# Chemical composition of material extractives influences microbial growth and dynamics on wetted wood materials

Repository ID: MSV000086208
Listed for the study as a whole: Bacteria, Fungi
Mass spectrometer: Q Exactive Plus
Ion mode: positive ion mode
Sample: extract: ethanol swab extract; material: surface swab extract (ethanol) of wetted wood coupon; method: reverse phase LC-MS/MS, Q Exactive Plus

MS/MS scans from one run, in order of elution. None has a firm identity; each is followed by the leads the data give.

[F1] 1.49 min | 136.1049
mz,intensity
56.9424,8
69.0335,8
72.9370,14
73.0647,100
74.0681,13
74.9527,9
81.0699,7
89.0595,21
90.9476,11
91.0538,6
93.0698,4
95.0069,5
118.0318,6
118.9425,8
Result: [M+H]+ of C6H14O3, probably 2-(2-Ethoxyethoxy)ethanol, CCOCCOCCO. The selected precursor is its M+1 isotope peak.

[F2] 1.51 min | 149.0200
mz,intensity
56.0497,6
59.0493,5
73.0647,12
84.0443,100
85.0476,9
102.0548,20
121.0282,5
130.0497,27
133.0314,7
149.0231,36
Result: Tentative composition C6H6NaO3+. Another ion of the same compound would help confirm this. Some main peaks are unassigned, so the spectrum may be mixed.

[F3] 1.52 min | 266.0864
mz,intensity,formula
86.0963,90,C5H12N+
97.0282,10,C5H5O2+
98.0233,40,C4H4NO2+
101.0082,11,
132.1017,89,C6H14NO2+
144.0289,100,C5H6NO4+
148.0393,47,C8H6NO2+
151.0389,25,C8H7O3+
158.0448,29,C6H8NO4+
159.0137,12,C2H7O8+
166.0502,23,C8H8NO3+
177.0906,20,
194.0451,27,C9H8NO4+
212.0551,45,C9H10NO5+
221.0335,9,
230.0662,34,C9H12NO6+
248.0757,45,C9H14NO7+
266.0865,23,precursor
Result: Likely formula C9H15NO8 ([M+H]+, ion C9H16NO8+).

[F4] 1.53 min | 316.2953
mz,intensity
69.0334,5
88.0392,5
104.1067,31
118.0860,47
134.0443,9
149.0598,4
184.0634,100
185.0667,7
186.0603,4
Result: Small ions: 118.0860 C5H12NO2+, 104.1067 C5H14NO+. No formula scored well. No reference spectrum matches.

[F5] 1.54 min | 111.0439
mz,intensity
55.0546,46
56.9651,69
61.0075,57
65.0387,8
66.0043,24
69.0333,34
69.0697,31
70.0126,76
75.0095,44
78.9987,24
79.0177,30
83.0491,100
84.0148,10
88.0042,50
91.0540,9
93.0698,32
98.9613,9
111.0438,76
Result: Likely formula C6H6O2 ([M+H]+, ion C6H7O2+).

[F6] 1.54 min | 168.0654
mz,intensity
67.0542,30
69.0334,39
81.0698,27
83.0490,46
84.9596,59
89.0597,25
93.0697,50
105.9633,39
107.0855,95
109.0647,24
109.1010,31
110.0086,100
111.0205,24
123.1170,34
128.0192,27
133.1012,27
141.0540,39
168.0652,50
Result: Tentative composition C8H10NO3+. Some main peaks are unassigned, so the spectrum may be mixed.

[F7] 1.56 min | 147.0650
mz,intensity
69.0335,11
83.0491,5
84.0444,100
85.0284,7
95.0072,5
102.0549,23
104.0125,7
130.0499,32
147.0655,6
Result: Likely formula C6H10O4 ([M+H]+, ion C6H11O4+). Some main peaks are unassigned, so the spectrum may be mixed.

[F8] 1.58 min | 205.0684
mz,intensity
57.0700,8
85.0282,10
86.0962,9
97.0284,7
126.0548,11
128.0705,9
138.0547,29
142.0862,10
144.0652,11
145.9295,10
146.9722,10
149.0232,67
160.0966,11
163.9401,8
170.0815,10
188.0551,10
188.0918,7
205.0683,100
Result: Small ions: 57.0700 C4H9+. No formula scored well. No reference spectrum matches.

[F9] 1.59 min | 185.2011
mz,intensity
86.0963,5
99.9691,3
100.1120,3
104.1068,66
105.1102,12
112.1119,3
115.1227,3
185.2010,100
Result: Small ions: 86.0963 C5H12N+. No formula scored well. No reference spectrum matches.

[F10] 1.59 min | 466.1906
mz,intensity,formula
98.0602,14,C5H8NO+
184.0634,9,
235.1082,8,
258.1342,4,C12H20NO5+
303.1547,21,
304.1381,100,C13H22NO7+
305.1412,4,
Result: Tentative composition C19H32NO12+.
Chance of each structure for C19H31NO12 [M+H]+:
COC1=C(NC(CCC(=O)O)COC2OC(CO)C(O)C(O)C2O)CC(O)(CO)CC1=O, p=0.30
not listed, p=0.70

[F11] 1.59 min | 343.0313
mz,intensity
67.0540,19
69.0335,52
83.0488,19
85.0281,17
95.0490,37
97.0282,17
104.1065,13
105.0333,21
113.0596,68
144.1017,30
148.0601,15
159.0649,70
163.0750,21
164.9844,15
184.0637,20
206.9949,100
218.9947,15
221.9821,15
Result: Small ions: 104.1065 C5H14NO+. No formula scored well. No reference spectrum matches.

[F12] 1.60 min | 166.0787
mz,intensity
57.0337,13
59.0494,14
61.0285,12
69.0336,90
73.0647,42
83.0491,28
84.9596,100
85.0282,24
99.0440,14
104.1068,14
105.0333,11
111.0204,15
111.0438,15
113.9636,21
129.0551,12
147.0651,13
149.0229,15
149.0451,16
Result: Small ions: 104.1068 C5H14NO+. No formula scored well. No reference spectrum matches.

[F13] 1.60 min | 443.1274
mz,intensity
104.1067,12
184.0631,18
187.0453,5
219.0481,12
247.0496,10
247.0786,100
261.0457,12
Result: Small ions: 104.1067 C5H14NO+. Tentative formulas, best first: C22H23N2O6S+, score 0.12. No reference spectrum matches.

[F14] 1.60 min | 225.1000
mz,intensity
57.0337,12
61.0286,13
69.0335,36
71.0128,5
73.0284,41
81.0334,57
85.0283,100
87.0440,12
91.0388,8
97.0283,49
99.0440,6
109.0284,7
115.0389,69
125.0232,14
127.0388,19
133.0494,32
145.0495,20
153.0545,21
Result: Small ions: 87.0440 C4H7O2+, 73.0284 C3H5O2+, 61.0286 C2H5O2+, 57.0337 C3H5O+. Tentative formulas, best first: C9H13N4O3+, score 0.10. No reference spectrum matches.

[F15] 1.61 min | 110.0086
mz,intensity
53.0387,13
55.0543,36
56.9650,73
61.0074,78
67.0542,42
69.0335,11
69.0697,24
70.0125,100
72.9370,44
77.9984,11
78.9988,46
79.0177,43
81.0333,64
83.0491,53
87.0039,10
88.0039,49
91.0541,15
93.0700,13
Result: No formula scored well. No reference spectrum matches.

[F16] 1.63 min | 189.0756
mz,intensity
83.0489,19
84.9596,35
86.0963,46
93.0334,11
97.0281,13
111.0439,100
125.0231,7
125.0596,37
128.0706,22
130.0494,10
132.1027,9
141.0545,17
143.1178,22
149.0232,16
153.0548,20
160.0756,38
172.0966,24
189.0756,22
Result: Losses from the precursor: 2 H2O to 153.0548, CH2O2 + H2O to 125.0596. No formula scored well. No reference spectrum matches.

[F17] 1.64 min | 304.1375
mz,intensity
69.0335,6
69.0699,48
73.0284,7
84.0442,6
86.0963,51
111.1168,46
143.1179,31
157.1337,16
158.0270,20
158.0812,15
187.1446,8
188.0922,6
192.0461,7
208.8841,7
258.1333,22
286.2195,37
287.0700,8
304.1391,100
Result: Losses from the precursor: CH2O2 to 258.1333, C6H10O4 to 158.0812. Small ions: 111.1168 C8H15+, 86.0963 C5H12N+, 73.0284 C3H5O2+, 69.0699 C5H9+. No formula scored well. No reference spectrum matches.

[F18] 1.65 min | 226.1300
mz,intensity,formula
57.0337,8,C3H5O+
61.0286,16,C2H5O2+
69.0335,26,C4H5O+
71.0127,5,C3H3O2+
73.0283,26,C3H5O2+
81.0334,31,C5H5O+
85.0283,100,C4H5O2+
87.0440,7,C4H7O2+
91.0388,8,C3H7O3+
97.0283,45,C5H5O2+
99.0440,5,C5H7O2+
109.0283,8,C6H5O2+
115.0388,37,C5H7O3+
125.0232,6,
127.0388,26,C6H7O3+
133.0494,17,C5H9O4+
145.0494,26,C6H9O4+
153.0545,9,
Result: [M+NH4]+ of C8H16O6; a weak lead is Eleutheroside C, CCOC1OC(CO)C(O)C(O)C1O or something close to it.
Chance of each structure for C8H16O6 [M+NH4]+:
Eleutheroside C, CCOC1OC(CO)C(O)C(O)C1O, p=0.61
5-ethoxy-2-(hydroxymethyl)oxane-3,4,5-triol, CCOC1(O)COC(CO)C(O)C1O, p=0.05
not listed, p=0.34

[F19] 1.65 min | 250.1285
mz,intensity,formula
84.0443,9,C4H6NO+
96.0442,4,C5H6NO+
118.0776,14,
120.0568,12,
126.0547,23,C6H8NO2+
138.0547,100,C7H8NO2+
139.0581,5,
144.0654,20,C6H10NO3+
149.0232,8,
161.0958,55,
162.0991,10,
168.0650,6,C8H10NO3+
186.0765,6,C8H12NO4+
Result: [M+H]+ of C10H19NO6; a weak lead is CCOC1OC(CO)C(O)C(O)C1NC(C)=O or something close to it. Class: Organooxygen compounds.
Chance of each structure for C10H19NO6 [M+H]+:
CCOC1OC(CO)C(O)C(O)C1NC(C)=O, p=0.35
COC1OC(CO)C(O)C(OC)C1NC(C)=O, p=0.04
not listed, p=0.61

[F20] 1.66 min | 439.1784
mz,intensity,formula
85.0281,5,C4H5O2+
133.0495,12,C5H9O4+
230.0553,13,
231.0836,100,
240.1240,5,
244.0716,5,
Result: [2M+Na]+ of C8H16O6; a weak lead is Eleutheroside C, CCOC1OC(CO)C(O)C(O)C1O or something close to it. Class: Organooxygen compounds. Another ion of the same compound would help confirm this.

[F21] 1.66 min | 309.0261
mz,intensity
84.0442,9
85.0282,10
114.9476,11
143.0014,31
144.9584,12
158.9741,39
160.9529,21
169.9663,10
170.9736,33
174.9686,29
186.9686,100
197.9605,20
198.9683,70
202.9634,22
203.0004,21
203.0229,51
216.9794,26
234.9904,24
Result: Likely inorganic or metal-containing ion.

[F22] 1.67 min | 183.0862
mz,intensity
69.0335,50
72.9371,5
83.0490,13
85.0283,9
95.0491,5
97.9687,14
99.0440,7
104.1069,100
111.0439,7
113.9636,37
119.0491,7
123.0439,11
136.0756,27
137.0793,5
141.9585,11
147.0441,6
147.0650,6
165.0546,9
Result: The ion is C6H15O6+. Some main peaks are unassigned, so the spectrum may be mixed.

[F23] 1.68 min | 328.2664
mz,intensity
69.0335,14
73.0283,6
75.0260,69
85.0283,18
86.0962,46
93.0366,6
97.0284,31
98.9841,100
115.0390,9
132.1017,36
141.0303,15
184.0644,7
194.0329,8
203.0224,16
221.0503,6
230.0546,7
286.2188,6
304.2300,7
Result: Small ions: 86.0962 C5H12N+, 73.0283 C3H5O2+. No formula scored well. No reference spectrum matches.

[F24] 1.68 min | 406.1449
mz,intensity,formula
84.0442,70,C4H6NO+
85.0281,12,C4H5O2+
98.9839,8,
102.0548,23,C4H8NO2+
115.0388,7,C5H7O3+
119.0488,7,C8H7O+
123.0439,12,C7H7O2+
130.0498,92,C5H8NO3+
136.0755,92,C8H10NO+
147.0443,9,C9H7O2+
148.0602,100,C5H10NO4+
165.0545,95,C9H9O3+
168.0658,9,C8H10NO3+
182.0810,56,C9H12NO3+
185.2010,11,
214.0694,9,C9H12NO5+
236.0727,41,
277.1028,9,C10H17N2O7+
Result: Tentative composition C15H24N3O10+.
Chance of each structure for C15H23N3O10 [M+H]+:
H-gamma-Glu-gamma-Glu-Glu-OH, NC(CCC(=O)NC(CCC(=O)NC(CCC(=O)O)C(=O)O)C(=O)O)C(=O)O, p=0.39
H-Glu-Glu-Glu-OH, NC(CCC(=O)O)C(=O)NC(CCC(=O)O)C(=O)NC(CCC(=O)O)C(=O)O, p=0.06
not listed, p=0.55

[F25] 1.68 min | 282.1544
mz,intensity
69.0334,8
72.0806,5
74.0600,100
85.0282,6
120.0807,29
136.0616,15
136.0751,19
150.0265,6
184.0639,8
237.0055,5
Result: Small ions: 74.0600 C3H8NO+, 72.0806 C4H10N+. Tentative formulas, best first: C11H24NO7+, score 0.36. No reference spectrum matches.
